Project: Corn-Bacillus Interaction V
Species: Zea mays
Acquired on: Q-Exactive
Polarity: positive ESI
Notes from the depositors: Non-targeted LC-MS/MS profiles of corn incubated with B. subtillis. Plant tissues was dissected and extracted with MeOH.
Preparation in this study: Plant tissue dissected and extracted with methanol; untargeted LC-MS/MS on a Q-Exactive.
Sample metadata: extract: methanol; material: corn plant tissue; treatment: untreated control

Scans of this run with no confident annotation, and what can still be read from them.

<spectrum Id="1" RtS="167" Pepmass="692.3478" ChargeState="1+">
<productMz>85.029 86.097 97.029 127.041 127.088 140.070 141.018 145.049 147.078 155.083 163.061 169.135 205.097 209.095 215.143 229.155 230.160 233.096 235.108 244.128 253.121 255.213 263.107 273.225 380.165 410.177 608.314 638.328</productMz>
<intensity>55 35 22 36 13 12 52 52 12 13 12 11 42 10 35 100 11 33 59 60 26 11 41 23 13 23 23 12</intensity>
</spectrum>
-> Fragments with one fitting formula: 97.029 C5H5O2+, 85.029 C4H5O2+. No formula scored well. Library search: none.

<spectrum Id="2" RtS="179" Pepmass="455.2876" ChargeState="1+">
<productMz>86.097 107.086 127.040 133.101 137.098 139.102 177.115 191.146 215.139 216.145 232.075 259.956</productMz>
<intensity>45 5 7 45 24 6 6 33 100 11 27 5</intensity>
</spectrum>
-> Fragments with one fitting formula: 133.101 C10H13+, 127.040 C6H7O3+, 107.086 C8H11+, 86.097 C5H12N+. No formula scored well. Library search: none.

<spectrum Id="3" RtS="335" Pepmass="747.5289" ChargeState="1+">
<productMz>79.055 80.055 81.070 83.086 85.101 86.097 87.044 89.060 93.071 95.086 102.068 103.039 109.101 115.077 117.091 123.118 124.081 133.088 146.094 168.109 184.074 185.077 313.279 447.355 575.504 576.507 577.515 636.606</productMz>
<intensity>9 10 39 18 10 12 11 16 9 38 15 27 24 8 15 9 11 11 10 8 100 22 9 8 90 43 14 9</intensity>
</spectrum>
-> Fragments with one fitting formula: 117.091 C6H13O2+, 109.101 C8H13+, 103.039 C4H7O3+, 95.086 C7H11+, 89.060 C4H9O2+, 87.044 C4H7O2+, 86.097 C5H12N+, 85.101 C6H13+, 83.086 C6H11+, 81.070 C6H9+. Ranked ion formulas (unconfirmed): C39H76N2O9P+ (90% of fragment height). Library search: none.

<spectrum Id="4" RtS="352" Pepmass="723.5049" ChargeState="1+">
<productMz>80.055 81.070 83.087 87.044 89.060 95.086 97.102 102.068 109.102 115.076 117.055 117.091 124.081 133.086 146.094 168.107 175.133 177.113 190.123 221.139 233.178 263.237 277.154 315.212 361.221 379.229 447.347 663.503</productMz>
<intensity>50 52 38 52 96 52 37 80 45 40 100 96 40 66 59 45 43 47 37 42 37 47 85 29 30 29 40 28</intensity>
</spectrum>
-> Fragments with one fitting formula: 133.086 C6H13O3+, 117.091 C6H13O2+, 117.055 C5H9O3+, 115.076 C6H11O2+, 95.086 C7H11+, 89.060 C4H9O2+, 87.044 C4H7O2+, 81.070 C6H9+. No formula scored well. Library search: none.

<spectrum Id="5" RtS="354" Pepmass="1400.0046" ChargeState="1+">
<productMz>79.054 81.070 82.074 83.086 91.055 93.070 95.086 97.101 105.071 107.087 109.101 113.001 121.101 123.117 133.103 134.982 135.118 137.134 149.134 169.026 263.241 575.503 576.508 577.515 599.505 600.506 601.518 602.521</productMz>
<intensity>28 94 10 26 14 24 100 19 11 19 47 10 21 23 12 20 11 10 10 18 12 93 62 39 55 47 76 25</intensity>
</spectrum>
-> Best ion formula, uncertain: C76H135N8O15+.

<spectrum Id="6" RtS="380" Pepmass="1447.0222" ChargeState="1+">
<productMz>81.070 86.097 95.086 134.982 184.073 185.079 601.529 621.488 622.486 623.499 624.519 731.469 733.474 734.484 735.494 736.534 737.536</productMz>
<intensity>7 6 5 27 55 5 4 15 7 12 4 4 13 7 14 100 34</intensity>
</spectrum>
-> Fragments with one fitting formula: 86.097 C5H12N+, 81.070 C6H9+. No formula scored well. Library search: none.
